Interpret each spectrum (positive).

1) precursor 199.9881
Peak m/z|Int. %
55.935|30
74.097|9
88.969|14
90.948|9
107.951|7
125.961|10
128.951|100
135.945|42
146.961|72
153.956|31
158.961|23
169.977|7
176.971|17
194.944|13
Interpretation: Likely inorganic or metal-containing ion. Eluted at 279 s.

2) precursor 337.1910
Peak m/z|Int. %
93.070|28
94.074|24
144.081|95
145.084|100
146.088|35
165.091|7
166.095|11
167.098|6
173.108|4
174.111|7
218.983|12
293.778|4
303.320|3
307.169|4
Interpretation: The ion is C21H25N2O2+. Some main peaks are unassigned, so the spectrum may be mixed. Eluted at 280 s.

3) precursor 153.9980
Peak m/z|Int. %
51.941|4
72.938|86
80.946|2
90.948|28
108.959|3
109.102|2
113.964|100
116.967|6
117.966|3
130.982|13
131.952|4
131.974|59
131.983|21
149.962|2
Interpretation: Likely inorganic or metal-containing ion. Eluted at 280 s.

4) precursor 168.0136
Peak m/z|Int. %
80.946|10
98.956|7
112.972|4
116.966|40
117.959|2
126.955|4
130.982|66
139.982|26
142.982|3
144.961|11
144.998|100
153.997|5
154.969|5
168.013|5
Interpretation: Likely inorganic or metal-containing ion. Eluted at 282 s.

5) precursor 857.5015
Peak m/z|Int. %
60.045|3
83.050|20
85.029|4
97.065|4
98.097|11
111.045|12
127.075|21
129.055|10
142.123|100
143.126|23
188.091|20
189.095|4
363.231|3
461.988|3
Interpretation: Best ion formula, uncertain: C43H73N2O15+. Likely class: Organooxygen compounds. Eluted at 282 s.
Annotated peaks: m/z 188.091 C8H14NO4+; m/z 142.123 C8H16NO+; m/z 129.055 C6H9O3+; m/z 127.075 C7H11O2+; m/z 111.045 C6H7O2+; m/z 98.097 C6H12N+; m/z 97.065 C6H9O+; m/z 83.050 C5H7O+

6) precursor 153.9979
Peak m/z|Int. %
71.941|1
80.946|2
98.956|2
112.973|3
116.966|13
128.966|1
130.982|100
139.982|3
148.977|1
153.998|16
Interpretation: Likely inorganic or metal-containing ion. Eluted at 283 s.

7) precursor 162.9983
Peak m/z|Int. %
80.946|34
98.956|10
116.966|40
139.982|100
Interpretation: Likely inorganic or metal-containing ion. Eluted at 284 s.

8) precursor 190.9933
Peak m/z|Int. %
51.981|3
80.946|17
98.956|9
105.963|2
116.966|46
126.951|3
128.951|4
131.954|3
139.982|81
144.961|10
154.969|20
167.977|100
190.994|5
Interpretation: Likely inorganic or metal-containing ion. Eluted at 284 s.

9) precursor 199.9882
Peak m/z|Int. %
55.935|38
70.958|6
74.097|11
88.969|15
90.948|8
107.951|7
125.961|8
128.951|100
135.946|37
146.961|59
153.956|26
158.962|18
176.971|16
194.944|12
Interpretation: Likely inorganic or metal-containing ion. Eluted at 285 s.

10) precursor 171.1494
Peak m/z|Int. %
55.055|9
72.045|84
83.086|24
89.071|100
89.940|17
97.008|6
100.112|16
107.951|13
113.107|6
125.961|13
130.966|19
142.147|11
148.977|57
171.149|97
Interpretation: Ion C9H19N2O+, likely [M+H]+ of C9H18N2O; structure open. Eluted at 285 s.
Annotated peaks: m/z 171.149 C9H19N2O+ (precursor); m/z 113.107 C6H13N2+ loss of C3H6O; m/z 100.112 C6H14N+ loss of C3H5NO; m/z 89.071 C3H9N2O+ loss of C6H10; m/z 83.086 C6H11+ loss of C3H8N2O; m/z 72.045 C3H6NO+ loss of C6H13N; m/z 55.055 C4H7+
Candidates for C9H18N2O [M+H]+, with the chance of each: 0.49 3-Cyclohexyl-1,1-dimethylurea, CN(C)C(=O)NC1CCCCC1; 0.51 something else

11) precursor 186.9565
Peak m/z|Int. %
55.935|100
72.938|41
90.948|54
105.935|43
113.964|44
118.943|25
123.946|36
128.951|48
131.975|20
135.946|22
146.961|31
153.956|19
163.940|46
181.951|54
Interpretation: Likely inorganic or metal-containing ion. Eluted at 286 s.

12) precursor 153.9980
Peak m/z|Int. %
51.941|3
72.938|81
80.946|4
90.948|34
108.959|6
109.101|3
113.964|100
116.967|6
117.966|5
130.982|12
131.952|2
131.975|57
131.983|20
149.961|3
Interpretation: Likely inorganic or metal-containing ion. Eluted at 286 s.

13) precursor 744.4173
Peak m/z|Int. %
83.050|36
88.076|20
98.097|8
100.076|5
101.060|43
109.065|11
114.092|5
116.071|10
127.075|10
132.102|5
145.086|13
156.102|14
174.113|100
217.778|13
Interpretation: Tentatively COC1C(OC(C)=O)CC(=O)OC(C)CC=CC=CC(O)C(C)CC(CC=O)C1OC1OC(C)C(OC2CC(C)(O)C(O)C(C)O2)C(N(C)C)C1O or a related isomer (C37H61NO14, [M+H]+). Likely class: Organooxygen compounds. Eluted at 286 s.
Annotated peaks: m/z 174.113 C8H16NO3+; m/z 156.102 C8H14NO2+; m/z 145.086 C7H13O3+; m/z 132.102 C6H14NO2+; m/z 127.075 C7H11O2+; m/z 116.071 C5H10NO2+; m/z 114.092 C6H12NO+; m/z 109.065 C7H9O+; m/z 101.060 C5H9O2+; m/z 100.076 C5H10NO+; m/z 98.097 C6H12N+; m/z 88.076 C4H10NO+; m/z 83.050 C5H7O+
Candidates for C37H61NO14 [M+H]+, with the chance of each: 0.35 COC1C(OC(C)=O)CC(=O)OC(C)CC=CC=CC(O)C(C)CC(CC=O)C1OC1OC(C)C(OC2CC(C)(O)C(O)C(C)O2)C(N(C)C)C1O; 0.17 COC1C(O)CC(=O)OC(C)CC=CC=CC(OC(C)=O)C(C)CC(CC=O)C1OC1OC(C)C(OC2CC(C)(O)C(O)C(C)O2)C(N(C)C)C1O; 0.48 something else

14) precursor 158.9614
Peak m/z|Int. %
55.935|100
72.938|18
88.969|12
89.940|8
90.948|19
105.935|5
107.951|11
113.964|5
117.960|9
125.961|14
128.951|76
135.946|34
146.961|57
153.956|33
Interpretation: Likely inorganic or metal-containing ion. Eluted at 288 s.

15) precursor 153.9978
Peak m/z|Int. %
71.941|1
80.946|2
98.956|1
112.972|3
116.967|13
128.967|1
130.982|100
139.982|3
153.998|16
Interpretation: Likely inorganic or metal-containing ion. Eluted at 289 s.

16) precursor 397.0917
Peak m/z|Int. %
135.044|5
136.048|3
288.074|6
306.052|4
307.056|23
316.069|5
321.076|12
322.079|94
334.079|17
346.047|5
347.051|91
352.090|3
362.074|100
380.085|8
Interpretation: The ion is C21H17O8+. A better scan would help confirm this. Some main peaks are unassigned, so the spectrum may be mixed. Eluted at 289 s.

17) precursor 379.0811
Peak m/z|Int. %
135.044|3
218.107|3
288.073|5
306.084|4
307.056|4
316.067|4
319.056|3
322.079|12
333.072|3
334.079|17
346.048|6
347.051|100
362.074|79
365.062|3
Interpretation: The ion is C21H15O7+. A better scan would help confirm this. Some main peaks are unassigned, so the spectrum may be mixed. Eluted at 289 s.

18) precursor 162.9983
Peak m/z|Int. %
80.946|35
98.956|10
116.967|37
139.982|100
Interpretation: Likely inorganic or metal-containing ion. Eluted at 290 s.

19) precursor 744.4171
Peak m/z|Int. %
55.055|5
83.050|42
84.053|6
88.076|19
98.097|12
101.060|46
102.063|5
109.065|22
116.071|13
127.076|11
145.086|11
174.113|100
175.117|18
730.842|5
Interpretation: Tentatively COC1C(OC(C)=O)CC(=O)OC(C)CC=CC=CC(O)C(C)CC(CC=O)C1OC1OC(C)C(OC2CC(C)(O)C(O)C(C)O2)C(N(C)C)C1O or a related isomer (C37H61NO14, [M+H]+). Eluted at 290 s.
Annotated peaks: m/z 174.113 C8H16NO3+; m/z 145.086 C7H13O3+; m/z 127.076 C7H11O2+; m/z 116.071 C5H10NO2+; m/z 109.065 C7H9O+; m/z 101.060 C5H9O2+; m/z 98.097 C6H12N+; m/z 88.076 C4H10NO+; m/z 83.050 C5H7O+; m/z 55.055 C4H7+
Candidates for C37H61NO14 [M+H]+, with the chance of each: 0.35 COC1C(OC(C)=O)CC(=O)OC(C)CC=CC=CC(O)C(C)CC(CC=O)C1OC1OC(C)C(OC2CC(C)(O)C(O)C(C)O2)C(N(C)C)C1O; 0.17 COC1C(O)CC(=O)OC(C)CC=CC=CC(OC(C)=O)C(C)CC(CC=O)C1OC1OC(C)C(OC2CC(C)(O)C(O)C(C)O2)C(N(C)C)C1O; 0.48 something else

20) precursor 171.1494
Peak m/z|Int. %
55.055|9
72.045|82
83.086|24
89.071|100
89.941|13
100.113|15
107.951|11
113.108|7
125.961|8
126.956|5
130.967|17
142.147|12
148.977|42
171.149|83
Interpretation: Ion C9H19N2O+, likely [M+H]+ of C9H18N2O; structure open. Eluted at 291 s.
Annotated peaks: m/z 171.149 C9H19N2O+ (precursor); m/z 113.108 C6H13N2+ loss of C3H6O; m/z 100.113 C6H14N+ loss of C3H5NO; m/z 89.071 C3H9N2O+ loss of C6H10; m/z 83.086 C6H11+ loss of C3H8N2O; m/z 72.045 C3H6NO+ loss of C6H13N; m/z 55.055 C4H7+
Candidates for C9H18N2O [M+H]+, with the chance of each: 0.48 3-Cyclohexyl-1,1-dimethylurea, CN(C)C(=O)NC1CCCCC1; 0.52 something else

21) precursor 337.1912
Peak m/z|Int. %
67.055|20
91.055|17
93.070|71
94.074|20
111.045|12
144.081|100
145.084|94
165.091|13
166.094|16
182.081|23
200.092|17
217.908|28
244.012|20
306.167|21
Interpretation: The ion is C21H25N2O2+. Eluted at 291 s.

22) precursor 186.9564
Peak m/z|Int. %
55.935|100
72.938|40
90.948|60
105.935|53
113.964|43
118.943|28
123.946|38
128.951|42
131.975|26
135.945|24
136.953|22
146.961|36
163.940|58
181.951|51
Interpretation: Likely inorganic or metal-containing ion. Eluted at 292 s.

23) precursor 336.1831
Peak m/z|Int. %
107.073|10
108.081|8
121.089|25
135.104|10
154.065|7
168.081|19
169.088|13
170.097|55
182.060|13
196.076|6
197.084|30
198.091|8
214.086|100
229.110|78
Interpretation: Low-mass fragments fit 170.097 C12H12N+, 108.081 C7H10N+. Eluted at 292 s.

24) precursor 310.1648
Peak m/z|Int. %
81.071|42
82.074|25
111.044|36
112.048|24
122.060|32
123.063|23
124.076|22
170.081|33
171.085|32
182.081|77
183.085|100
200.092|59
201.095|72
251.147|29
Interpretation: The ion is C16H24NO5+. A better scan would help confirm this. Eluted at 293 s.

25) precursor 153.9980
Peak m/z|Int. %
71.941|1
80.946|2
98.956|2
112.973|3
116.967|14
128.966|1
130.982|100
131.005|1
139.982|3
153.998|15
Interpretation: Likely inorganic or metal-containing ion. Eluted at 295 s.

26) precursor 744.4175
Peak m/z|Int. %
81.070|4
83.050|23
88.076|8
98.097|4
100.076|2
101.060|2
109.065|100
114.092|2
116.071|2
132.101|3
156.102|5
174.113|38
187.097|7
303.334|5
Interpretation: [M+H]+ of C37H61NO14; best candidate, uncertain: Leucomycin A9, COC1C(O)CC(=O)OC(C)CC=CC=CC(O)C(C)CC(CC=O)C1OC1OC(C)C(OC2CC(C)(O)C(OC(C)=O)C(C)O2)C(N(C)C)C1O. Likely class: Organooxygen compounds. Eluted at 295 s.
Annotated peaks: m/z 187.097 C9H15O4+; m/z 174.113 C8H16NO3+; m/z 156.102 C8H14NO2+; m/z 109.065 C7H9O+; m/z 98.097 C6H12N+; m/z 88.076 C4H10NO+; m/z 83.050 C5H7O+; m/z 81.070 C6H9+
Candidates for C37H61NO14 [M+H]+, with the chance of each: 0.69 Leucomycin A9, COC1C(O)CC(=O)OC(C)CC=CC=CC(O)C(C)CC(CC=O)C1OC1OC(C)C(OC2CC(C)(O)C(OC(C)=O)C(C)O2)C(N(C)C)C1O; 0.04 COC1C(OC(C)=O)CC(=O)OC(C)CC=CC=CC(O)C(C)CC(CC=O)C1OC1OC(C)C(OC2CC(C)(O)C(O)C(C)O2)C(N(C)C)C1O; 0.27 something else

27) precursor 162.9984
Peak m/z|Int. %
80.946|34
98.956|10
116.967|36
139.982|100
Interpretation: Likely inorganic or metal-containing ion. Eluted at 295 s.

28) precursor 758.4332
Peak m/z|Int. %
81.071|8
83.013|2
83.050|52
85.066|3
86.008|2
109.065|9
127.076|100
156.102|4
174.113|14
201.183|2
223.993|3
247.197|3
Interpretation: Tentatively CCC(=O)OC1C=CC=CCC(C)OC(=O)CC(O)C(OC)C(OC2OC(C)C(OC3CC(C)(O)C(O)C(C)O3)C(N(C)C)C2O)C(CC=O)CC1C or a related isomer (C38H63NO14, [M+H]+). Eluted at 296 s.
Annotated peaks: m/z 174.113 C8H16NO3+; m/z 127.076 C7H11O2+; m/z 109.065 C7H9O+; m/z 83.050 C5H7O+; m/z 81.071 C6H9+
Candidates for C38H63NO14 [M+H]+, with the chance of each: 0.16 Leucomycin A7, CCC(=O)OC1C(C)OC(OC2C(C)OC(OC3C(CC=O)CC(C)C(O)C=CC=CCC(C)OC(=O)CC(O)C3OC)C(O)C2N(C)C)CC1(C)O; 0.03 CCC(=O)OC1C=CC=CCC(C)OC(=O)CC(O)C(OC)C(OC2OC(C)C(OC3CC(C)(O)C(O)C(C)O3)C(N(C)C)C2O)C(CC=O)CC1C; 0.81 something else

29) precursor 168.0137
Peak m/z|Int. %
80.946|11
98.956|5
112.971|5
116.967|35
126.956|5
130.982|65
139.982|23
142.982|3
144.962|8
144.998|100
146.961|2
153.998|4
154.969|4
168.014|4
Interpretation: Likely inorganic or metal-containing ion. Eluted at 296 s.

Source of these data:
Acquired on: Q Exactive HF
Preparation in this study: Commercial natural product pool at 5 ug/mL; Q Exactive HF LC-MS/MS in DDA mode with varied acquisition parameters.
Material: commercial natural products pool
Dose: 5 ug/mL
Method: DDA, monoisotopic selection off
Dataset: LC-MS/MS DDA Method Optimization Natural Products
